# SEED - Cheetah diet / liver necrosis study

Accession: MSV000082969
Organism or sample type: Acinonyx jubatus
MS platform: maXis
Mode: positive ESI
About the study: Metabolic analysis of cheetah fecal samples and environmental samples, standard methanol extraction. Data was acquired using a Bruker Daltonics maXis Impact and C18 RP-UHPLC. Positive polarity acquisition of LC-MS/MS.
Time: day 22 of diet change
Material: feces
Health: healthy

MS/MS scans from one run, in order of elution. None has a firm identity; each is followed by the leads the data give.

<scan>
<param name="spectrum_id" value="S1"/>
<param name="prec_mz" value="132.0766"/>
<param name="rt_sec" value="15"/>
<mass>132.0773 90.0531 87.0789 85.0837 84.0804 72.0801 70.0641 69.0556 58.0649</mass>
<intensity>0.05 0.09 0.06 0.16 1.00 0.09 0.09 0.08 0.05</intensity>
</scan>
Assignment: Best ion formula, uncertain: C4H10N3O2+. Much of the strong signal is not assigned to this ion.

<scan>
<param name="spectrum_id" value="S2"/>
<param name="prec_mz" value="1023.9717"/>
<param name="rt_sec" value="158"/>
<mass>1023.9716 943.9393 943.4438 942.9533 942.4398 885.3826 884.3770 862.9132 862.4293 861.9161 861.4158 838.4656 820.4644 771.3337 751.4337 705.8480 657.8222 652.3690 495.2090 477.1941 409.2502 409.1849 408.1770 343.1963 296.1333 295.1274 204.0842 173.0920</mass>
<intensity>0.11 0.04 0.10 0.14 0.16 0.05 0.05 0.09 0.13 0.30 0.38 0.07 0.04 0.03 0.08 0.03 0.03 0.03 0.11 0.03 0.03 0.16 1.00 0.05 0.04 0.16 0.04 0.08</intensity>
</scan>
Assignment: Losses from the precursor: C6H10O5 to 861.9161. By mass alone: 173.0920 C7H13N2O3+. No confident formula. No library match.

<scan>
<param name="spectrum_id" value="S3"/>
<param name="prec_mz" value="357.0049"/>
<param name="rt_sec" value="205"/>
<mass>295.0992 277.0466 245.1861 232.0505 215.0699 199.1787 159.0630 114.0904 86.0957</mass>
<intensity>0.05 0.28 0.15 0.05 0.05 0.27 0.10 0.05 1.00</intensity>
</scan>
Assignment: Losses from the precursor: SO3 to 277.0466. By mass alone: 86.0957 C5H12N+. No confident formula. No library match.

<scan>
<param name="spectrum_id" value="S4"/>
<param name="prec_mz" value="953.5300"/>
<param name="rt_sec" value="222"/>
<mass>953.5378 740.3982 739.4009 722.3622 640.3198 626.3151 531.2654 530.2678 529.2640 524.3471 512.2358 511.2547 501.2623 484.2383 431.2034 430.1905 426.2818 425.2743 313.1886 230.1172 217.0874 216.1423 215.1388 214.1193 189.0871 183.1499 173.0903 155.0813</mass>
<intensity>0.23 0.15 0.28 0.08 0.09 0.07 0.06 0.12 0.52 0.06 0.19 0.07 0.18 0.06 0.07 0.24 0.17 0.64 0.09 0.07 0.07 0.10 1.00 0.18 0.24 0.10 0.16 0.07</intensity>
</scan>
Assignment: [M+H]+ of C43H72N10O14; a weak lead is CC(C)CC(NC(=O)C(N)CC(N)=O)C(=O)NC(CCC(=O)O)C(=O)NC(C(=O)NC(CO)C(=O)N1CCCC1C(=O)N1CCCC1C(=O)NC(C(=O)NC(C(=O)O)C(C)C)C(C)C)C(C)C or something close to it. (p = 0.51).
Peak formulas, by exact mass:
- 155.0813 C7H11N2O2+
- 183.1499 C10H19N2O+
- 189.0871 C7H13N2O4+
- 214.1193 C9H16N3O3+
- 215.1388 C10H19N2O3+
- 230.1172 C14H16NO2+
- 313.1886 C15H21N8+
- 722.3622 C34H52N5O12+
- 953.5378 C43H73N10O14+ (precursor)

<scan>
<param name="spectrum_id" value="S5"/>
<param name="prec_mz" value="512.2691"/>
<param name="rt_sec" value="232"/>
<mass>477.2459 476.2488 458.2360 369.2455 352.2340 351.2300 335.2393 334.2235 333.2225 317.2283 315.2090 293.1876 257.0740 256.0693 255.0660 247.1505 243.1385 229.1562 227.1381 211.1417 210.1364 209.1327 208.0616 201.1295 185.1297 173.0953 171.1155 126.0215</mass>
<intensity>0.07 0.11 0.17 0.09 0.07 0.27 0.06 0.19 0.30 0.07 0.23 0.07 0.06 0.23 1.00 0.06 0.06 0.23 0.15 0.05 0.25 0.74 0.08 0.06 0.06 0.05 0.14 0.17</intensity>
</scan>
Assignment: C26H42NO7S+; most likely C26H41NO7S as [M+H]+. No structure assigned. Class: Steroids and steroid derivatives. (p = 0.85).
Peak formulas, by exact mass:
- 126.0215 C2H8NO3S+
- 173.0953 C12H13O+
- 209.1327 C16H17+
- 243.1385 C16H19O2+
- 247.1505 C16H23S+
- 255.0660 C15H11O4+
- 315.2090 C24H27+
- 317.2283 C21H33S+
- 333.2225 C24H29O+
- 334.2235 C16H32NO6+
- 335.2393 C21H35OS+
- 351.2300 C24H31O2+
- 369.2455 C21H37O3S+
- 458.2360 C26H36NO4S+ loss of 3 H2O
- 476.2488 C26H38NO5S+ loss of 2 H2O
Chance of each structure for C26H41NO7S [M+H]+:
- CC(CCC(=O)NCCS(=O)(=O)O)C1CCC2C3C(O)CC4=CC(=O)CCC4(C)C3CC(O)C12C (in silico), p=0.13
- something else, p=0.87
